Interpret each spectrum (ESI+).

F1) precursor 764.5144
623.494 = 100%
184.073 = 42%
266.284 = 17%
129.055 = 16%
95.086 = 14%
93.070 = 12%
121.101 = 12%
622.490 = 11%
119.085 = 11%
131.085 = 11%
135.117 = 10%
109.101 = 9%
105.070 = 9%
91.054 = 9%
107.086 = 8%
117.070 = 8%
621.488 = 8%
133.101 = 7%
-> Small ions: 135.117 C10H15+, 133.101 C10H13+, 131.085 C10H11+, 129.055 C6H9O3+, 121.101 C9H13+, 119.085 C9H11+, 117.070 C9H9+, 109.101 C8H13+, 107.086 C8H11+, 105.070 C8H9+, 95.086 C7H11+, 93.070 C7H9+, 91.054 C7H7+. Formula: undetermined. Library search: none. Retention 2851 s.

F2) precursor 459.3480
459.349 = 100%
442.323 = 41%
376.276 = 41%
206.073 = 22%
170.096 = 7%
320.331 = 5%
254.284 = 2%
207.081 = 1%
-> Tentative composition C29H48ClN2+. (p = 0.50). Retention 2861 s.
Assigned peaks: 459.349 = C29H48ClN2+ precursor; 442.323 = C29H45ClN+ (loss of NH3); 376.276 = C24H39ClN+ (loss of C5H9N); 320.331 = C22H42N+; 254.284 = C17H36N+; 206.073 = C12H13ClN+; 170.096 = C12H12N+

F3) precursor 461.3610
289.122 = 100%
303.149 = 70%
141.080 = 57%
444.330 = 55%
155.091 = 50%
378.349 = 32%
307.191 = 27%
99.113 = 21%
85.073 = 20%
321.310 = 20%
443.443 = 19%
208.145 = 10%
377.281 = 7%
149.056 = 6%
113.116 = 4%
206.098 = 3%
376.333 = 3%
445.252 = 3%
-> Composition C29H49O4+; not identified further. A better scan would help confirm this. Some main peaks are unassigned, so the spectrum may be mixed. Retention 2865 s.

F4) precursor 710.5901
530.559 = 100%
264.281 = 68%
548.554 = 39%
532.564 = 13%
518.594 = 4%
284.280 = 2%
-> Tentative composition C42H80NO7+. A better scan would help confirm this. Retention 2867 s.

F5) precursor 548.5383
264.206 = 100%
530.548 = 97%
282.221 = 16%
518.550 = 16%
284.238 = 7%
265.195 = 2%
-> Composition C36H70NO2+; not identified further. A better scan would help confirm this. Retention 2871 s.

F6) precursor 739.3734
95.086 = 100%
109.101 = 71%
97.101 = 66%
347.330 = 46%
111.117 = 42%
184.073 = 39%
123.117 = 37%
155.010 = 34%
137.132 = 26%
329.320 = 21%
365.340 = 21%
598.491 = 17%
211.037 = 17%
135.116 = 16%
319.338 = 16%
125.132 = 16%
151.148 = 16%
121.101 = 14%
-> Small ions: 151.148 C11H19+, 137.132 C10H17+, 125.132 C9H17+, 123.117 C9H15+, 121.101 C9H13+, 111.117 C8H15+, 109.101 C8H13+, 97.101 C7H13+, 95.086 C7H11+. Formula: undetermined. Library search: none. Retention 2871 s.

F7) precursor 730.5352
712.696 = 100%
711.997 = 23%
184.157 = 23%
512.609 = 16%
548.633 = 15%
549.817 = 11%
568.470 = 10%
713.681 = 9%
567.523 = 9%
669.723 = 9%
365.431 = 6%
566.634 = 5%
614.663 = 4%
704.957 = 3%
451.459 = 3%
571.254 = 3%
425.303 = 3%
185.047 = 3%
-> Tentative composition C40H77NO8P+. A better scan would help confirm this. Some main peaks are unassigned, so the spectrum may be mixed. Retention 2874 s.

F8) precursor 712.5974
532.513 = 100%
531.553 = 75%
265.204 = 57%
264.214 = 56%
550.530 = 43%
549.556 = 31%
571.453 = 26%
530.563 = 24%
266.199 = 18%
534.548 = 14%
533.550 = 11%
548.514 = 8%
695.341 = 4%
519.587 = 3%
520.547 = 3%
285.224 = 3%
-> Tentative composition C42H80NO7+. What was isolated is the M+2 isotope of that ion. Retention 2878 s.

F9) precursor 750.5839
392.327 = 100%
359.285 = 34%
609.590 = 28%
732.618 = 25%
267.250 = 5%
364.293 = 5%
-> Tentative composition C44H80NO8+. A better scan would help confirm this. (p = 0.85). Retention 2880 s.
Assigned peaks: 392.327 = C25H44O3+•

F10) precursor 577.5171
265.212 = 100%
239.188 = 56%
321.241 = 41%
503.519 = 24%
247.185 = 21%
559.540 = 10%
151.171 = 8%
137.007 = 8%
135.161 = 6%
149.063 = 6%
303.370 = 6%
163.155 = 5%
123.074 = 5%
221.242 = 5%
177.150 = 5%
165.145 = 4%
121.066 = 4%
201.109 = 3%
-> Tentative composition C37H69O4+. Retention 2882 s.

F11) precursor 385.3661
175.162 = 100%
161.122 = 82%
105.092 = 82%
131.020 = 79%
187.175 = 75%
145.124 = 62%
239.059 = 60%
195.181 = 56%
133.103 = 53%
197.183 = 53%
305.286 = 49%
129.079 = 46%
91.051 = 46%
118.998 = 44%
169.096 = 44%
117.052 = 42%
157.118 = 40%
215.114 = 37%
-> Tentative composition C24H49O3+. Another ion of the same compound would help confirm this. Some main peaks are unassigned, so the spectrum may be mixed. Retention 2884 s.

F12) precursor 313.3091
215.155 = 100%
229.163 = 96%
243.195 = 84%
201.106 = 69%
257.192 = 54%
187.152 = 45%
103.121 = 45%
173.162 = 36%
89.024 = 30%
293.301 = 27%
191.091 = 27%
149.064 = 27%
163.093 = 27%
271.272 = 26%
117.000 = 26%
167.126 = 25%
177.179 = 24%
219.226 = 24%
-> Tentative composition C20H41O2+. Some main peaks are unassigned, so the spectrum may be mixed. Retention 2886 s.

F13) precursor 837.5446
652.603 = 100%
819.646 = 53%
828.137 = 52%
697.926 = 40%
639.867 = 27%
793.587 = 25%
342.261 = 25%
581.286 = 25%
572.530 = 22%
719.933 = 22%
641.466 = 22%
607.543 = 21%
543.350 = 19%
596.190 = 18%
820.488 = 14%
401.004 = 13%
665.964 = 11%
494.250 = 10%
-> Tentative composition C46H79NO10P+. What was isolated is the M+1 isotope of that ion. Retention 2887 s.

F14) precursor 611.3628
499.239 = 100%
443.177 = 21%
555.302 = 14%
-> Tentative composition C40H52O3P+. (p = 0.66). Retention 2889 s.
Ranked candidates for C40H51O3P [M+H]+: CC(C)(C)c1ccc(OP(Oc2ccc(-c3ccccc3)cc2)Oc2ccc(C(C)(C)C)cc2C(C)(C)C)c(C(C)(C)C)c1 (in silico) (0.10); something else (0.90)
Assigned peaks: 555.302 = C36H44O3P+ (loss of C4H8); 499.239 = C32H36O3P+; 443.177 = C28H28O3P+

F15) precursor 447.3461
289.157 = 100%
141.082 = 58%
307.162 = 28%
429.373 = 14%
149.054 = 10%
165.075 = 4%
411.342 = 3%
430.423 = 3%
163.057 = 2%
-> Tentative composition C28H47O4+. A better scan would help confirm this. Some main peaks are unassigned, so the spectrum may be mixed. Retention 2892 s.

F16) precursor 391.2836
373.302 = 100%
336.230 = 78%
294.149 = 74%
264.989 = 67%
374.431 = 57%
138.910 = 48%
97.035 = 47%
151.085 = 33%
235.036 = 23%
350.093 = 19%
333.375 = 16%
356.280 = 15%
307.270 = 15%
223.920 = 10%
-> Tentative composition C24H39O4+. A better scan would help confirm this. Some main peaks are unassigned, so the spectrum may be mixed. Retention 2894 s.

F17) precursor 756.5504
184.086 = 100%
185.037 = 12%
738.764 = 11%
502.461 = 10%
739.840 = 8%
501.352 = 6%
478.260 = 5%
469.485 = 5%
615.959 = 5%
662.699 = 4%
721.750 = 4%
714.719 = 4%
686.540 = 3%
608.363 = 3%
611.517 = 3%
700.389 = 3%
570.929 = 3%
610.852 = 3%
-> Probably PC 34:3, C42H78NO8P, as [M+H]+. (p = 0.71). Retention 2895 s.
Assigned peaks: 502.461 = C33H60NO2+; 185.037 = C8H10O3P+

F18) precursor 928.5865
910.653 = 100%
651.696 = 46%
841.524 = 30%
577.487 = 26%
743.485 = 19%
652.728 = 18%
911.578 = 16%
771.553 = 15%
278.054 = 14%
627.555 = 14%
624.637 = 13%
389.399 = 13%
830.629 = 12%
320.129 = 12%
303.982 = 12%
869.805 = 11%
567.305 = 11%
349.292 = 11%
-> Tentative composition C49H87NO13P+. Another ion of the same compound would help confirm this. Retention 2896 s.

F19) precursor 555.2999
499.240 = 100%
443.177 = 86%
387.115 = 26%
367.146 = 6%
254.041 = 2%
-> Ion C36H44O3P+, likely [M+H]+ of C36H43O3P; structure open. (p = 0.86). Retention 2897 s.
Assigned peaks: 499.240 = C32H36O3P+ (loss of C4H8); 443.177 = C28H28O3P+; 387.115 = C24H20O3P+; 367.146 = C22H24O3P+

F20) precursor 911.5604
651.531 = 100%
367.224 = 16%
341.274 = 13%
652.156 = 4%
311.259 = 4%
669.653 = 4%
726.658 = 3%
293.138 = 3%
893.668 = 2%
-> Ion C49H84O13P+, likely [M+H]+ of C49H83O13P; structure open. (p = 0.71). Retention 2900 s.
Assigned peaks: 651.531 = C36H76O7P+; 367.224 = C17H36O6P+; 311.259 = C19H35O3+

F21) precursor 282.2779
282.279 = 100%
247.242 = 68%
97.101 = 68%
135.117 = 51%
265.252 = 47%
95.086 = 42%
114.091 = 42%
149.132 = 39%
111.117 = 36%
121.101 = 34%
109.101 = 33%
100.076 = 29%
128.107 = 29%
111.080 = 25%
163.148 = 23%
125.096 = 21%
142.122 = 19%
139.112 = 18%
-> Tentatively the lipid FA 18:1 amide (C18H35NO, [M+H]+). (p = 0.53). Retention 2910 s.
Assigned peaks: 282.279 = C18H36NO+ precursor; 265.252 = C18H33O+ (loss of NH3); 247.242 = C18H31+ (loss of H2O + NH3); 149.132 = C11H17+; 142.122 = C8H16NO+; 139.112 = C9H15O+; 135.117 = C10H15+; 128.107 = C7H14NO+; 125.096 = C8H13O+; 121.101 = C9H13+; 114.091 = C6H12NO+; 111.117 = C8H15+; 111.080 = C7H11O+; 109.101 = C8H13+; 100.076 = C5H10NO+; 97.101 = C7H13+; 95.086 = C7H11+

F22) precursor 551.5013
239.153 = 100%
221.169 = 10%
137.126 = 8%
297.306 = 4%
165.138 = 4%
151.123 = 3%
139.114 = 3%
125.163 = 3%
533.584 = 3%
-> Composition C35H67O4+; not identified further. A better scan would help confirm this. Retention 2913 s.

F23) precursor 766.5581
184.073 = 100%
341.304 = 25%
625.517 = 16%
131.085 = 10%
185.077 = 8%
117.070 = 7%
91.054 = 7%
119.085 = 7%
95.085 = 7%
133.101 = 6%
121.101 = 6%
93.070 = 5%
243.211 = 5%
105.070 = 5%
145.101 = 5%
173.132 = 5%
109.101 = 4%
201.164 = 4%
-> Tentative composition C40H81NO10P+. Another ion of the same compound would help confirm this. (p = 0.74). Retention 2916 s.
Assigned peaks: 625.517 = C34H74O7P+; 341.304 = C21H41O3+; 243.211 = C18H27+; 201.164 = C15H21+; 184.073 = C5H15NO4P+; 173.132 = C13H17+; 145.101 = C11H13+; 133.101 = C10H13+; 131.085 = C10H11+; 121.101 = C9H13+; 119.085 = C9H11+; 117.070 = C9H9+; 109.101 = C8H13+; 105.070 = C8H9+; 95.085 = C7H11+; 93.070 = C7H9+; 91.054 = C7H7+

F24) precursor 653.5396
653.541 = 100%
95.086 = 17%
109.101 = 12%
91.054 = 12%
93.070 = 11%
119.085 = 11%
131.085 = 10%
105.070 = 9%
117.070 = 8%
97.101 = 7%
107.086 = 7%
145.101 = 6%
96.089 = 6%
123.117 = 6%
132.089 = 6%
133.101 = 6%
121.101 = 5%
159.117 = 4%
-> Small ions: 159.117 C12H15+, 145.101 C11H13+, 133.101 C10H13+, 131.085 C10H11+, 123.117 C9H15+, 121.101 C9H13+, 119.085 C9H11+, 117.070 C9H9+, 109.101 C8H13+, 107.086 C8H11+, 105.070 C8H9+, 97.101 C7H13+, 95.086 C7H11+, 93.070 C7H9+, 91.054 C7H7+. Possible markers: 91.054 (benzyl or tropylium). Formula: undetermined. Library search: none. Retention 2918 s.

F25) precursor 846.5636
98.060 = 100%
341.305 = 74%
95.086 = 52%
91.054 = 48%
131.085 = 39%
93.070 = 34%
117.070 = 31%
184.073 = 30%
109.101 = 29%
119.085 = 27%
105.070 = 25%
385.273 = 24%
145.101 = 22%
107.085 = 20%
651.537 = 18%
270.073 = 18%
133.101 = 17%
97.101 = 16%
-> Small ions: 145.101 C11H13+, 133.101 C10H13+, 131.085 C10H11+, 119.085 C9H11+, 117.070 C9H9+, 109.101 C8H13+, 107.085 C8H11+, 105.070 C8H9+, 98.060 C5H8NO+, 97.101 C7H13+, 95.086 C7H11+, 93.070 C7H9+, 91.054 C7H7+. Possible markers: 91.054 (benzyl or tropylium). Formula: undetermined. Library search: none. Retention 2919 s.

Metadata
Species: Mus musculus
Instrument: LTQ Orbitrap Velos
Treatment: West Nile virus E218A mutant
Time: 6 days
Material: brain cortex
Extract: MPLEx chloroform/methanol, lipid phase
Method: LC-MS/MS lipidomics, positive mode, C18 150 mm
Strain: C57BL/6J
Study: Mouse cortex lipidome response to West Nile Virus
